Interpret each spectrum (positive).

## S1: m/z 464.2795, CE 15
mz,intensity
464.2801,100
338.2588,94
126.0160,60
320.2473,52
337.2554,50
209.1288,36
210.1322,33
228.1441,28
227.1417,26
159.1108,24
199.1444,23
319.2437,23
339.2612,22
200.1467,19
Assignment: No formula scored well. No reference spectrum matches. Observed at 8.9 min.

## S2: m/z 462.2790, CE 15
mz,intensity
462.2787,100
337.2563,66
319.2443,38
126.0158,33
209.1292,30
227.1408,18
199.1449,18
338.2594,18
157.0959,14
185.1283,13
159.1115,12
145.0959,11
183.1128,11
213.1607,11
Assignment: No formula scored well. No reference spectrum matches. Observed at 8.9 min.

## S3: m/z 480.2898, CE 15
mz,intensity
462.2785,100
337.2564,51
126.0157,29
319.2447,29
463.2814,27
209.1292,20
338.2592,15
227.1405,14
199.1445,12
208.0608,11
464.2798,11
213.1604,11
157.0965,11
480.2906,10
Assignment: Mass differences fit H2O to 462.2785. Tentative formulas, best first: C21H42N3O9+, score 0.15. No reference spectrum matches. Observed at 8.9 min.

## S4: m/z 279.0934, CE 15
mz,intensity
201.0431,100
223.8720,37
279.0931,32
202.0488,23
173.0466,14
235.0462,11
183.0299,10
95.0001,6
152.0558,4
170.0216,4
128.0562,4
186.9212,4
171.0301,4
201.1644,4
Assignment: [M+H]+ of C18H15OP; best candidate, uncertain: Triphenylphosphine oxide, O=P(c1ccccc1)(c1ccccc1)c1ccccc1. Some main peaks are unassigned, so the spectrum may be mixed. Observed at 8.7 min.

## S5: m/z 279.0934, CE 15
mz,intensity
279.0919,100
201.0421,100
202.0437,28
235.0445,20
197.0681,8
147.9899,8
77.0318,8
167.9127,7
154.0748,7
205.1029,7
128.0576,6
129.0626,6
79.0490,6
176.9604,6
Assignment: Ion formula probably C18H16OP+. Some main peaks are unassigned, so the spectrum may be mixed. Observed at 8.7 min.

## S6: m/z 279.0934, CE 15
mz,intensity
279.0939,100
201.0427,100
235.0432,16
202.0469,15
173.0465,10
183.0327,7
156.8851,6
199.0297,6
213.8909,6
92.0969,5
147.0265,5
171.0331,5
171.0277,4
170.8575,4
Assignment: The ion is C18H16OP+. A better scan would help confirm this. Some main peaks are unassigned, so the spectrum may be mixed. Observed at 8.7 min.

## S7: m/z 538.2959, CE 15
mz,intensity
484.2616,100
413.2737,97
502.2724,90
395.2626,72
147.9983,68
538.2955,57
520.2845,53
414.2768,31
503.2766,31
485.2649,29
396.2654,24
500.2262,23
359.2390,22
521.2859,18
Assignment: Mass differences fit H2O to 520.2845, 2 H2O to 502.2724, 3 H2O to 484.2616. Tentative formulas, best first: C23H44N3O11+, score 0.10. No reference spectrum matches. Observed at 8.8 min.

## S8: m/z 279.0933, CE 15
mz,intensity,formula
201.0437,100,C12H10OP+ (loss of C6H6)
279.0917,97,precursor
235.0436,15,
202.0442,12,
173.0430,10,
209.0757,8,
203.0531,8,
239.0303,6,
171.0311,6,
197.0234,6,
174.0475,6,
183.0333,5,
153.0584,5,
172.8577,5,
Assignment: [M+H]+ of C18H15OP; best candidate, uncertain: Triphenylphosphine oxide, O=P(c1ccccc1)(c1ccccc1)c1ccccc1. Confidence 0.62. Observed at 8.7 min.
Possible structures for C18H15OP [M+H]+ (probability): 62% Triphenylphosphine oxide, O=P(c1ccccc1)(c1ccccc1)c1ccccc1 | 38% other

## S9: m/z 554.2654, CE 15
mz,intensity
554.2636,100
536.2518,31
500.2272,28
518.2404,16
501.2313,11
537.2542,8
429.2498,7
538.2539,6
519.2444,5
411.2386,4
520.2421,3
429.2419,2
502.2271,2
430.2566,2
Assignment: Mass differences fit H2O to 536.2518, 2 H2O to 518.2404. Tentative formulas, best first: C33H36N3O5+, score 0.16. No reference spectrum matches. Observed at 8.8 min.

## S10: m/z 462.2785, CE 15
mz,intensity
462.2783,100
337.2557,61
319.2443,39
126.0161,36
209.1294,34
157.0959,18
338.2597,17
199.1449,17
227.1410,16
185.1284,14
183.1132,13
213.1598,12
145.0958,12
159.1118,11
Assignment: No formula scored well. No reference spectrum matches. Observed at 8.8 min.

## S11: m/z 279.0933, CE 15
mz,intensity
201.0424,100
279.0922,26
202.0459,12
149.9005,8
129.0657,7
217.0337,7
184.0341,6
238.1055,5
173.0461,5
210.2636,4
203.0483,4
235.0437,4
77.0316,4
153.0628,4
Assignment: [M+H]+ of C18H15OP; best candidate, uncertain: Triphenylphosphine oxide, O=P(c1ccccc1)(c1ccccc1)c1ccccc1. Some main peaks are unassigned, so the spectrum may be mixed. Observed at 8.7 min.

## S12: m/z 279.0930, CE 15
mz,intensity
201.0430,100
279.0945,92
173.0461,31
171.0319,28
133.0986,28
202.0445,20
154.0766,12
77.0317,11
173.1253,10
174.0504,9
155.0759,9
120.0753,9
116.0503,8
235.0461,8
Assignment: The ion is C18H16OP+. Some main peaks are unassigned, so the spectrum may be mixed. Observed at 8.8 min.

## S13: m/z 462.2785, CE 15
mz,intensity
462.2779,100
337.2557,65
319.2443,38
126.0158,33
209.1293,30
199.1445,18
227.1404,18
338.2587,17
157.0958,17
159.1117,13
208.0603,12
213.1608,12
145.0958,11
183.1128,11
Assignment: No formula scored well. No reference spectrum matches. Observed at 8.8 min.

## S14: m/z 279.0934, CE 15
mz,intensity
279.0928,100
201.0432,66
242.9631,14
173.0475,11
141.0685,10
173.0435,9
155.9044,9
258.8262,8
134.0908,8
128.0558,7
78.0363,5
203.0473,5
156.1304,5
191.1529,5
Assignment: [M+H]+ of C18H15OP; best candidate, uncertain: Triphenylphosphine oxide, O=P(c1ccccc1)(c1ccccc1)c1ccccc1. Observed at 8.7 min.

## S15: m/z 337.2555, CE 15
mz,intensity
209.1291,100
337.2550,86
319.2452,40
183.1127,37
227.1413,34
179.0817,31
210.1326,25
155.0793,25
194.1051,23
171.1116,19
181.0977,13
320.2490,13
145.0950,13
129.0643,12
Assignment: Mass differences fit H2O to 319.2452. Tentative formulas, best first: C18H33N4O2+, score 0.47. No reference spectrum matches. Observed at 8.9 min.

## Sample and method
Acquired on: Waters SYNAPT G2-S
